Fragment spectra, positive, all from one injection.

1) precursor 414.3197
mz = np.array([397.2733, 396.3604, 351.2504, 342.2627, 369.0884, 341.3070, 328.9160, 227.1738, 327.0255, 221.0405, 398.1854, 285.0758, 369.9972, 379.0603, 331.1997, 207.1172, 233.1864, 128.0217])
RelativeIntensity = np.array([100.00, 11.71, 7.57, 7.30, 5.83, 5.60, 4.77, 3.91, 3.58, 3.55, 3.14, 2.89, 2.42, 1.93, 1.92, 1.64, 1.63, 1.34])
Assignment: Composition C23H44NO5+; not identified further. This scan alone may not settle the call. Some main peaks are unassigned, so the spectrum may be mixed. Observed at 1024 s.

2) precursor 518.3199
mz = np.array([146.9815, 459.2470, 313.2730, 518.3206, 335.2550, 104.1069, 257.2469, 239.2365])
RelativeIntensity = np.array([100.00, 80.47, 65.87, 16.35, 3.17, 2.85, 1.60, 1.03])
ion = ["C2H5NaO4P+", "C21H41NaO7P+ (loss of C3H9N)", "C19H37O3+", "C24H50NNaO7P+ (precursor)", "", "", "", ""]
Assignment: Tentatively the lipid LPC 16:0 (C24H50NO7P, [M+Na]+). Observed at 1013 s.

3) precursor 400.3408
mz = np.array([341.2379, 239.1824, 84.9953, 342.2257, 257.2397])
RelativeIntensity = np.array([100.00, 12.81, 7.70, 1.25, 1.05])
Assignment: Composition C23H46NO4+; not identified further. Some main peaks are unassigned, so the spectrum may be mixed. Observed at 1036 s.

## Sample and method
Organism: Mus musculus
Mass spectrometer: LTQ Orbitrap Velos
Preparation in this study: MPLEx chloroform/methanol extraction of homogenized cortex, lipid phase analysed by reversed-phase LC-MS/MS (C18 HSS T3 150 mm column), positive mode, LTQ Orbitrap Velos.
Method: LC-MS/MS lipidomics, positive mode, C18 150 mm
Strain: C57BL/6J
Extract: MPLEx chloroform/methanol, lipid phase
Treatment: mock (PBS)
Time: 6 days
Material: brain cortex
Dataset: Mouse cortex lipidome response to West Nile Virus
Keywords: omics, lipidomics, WNV
MassIVE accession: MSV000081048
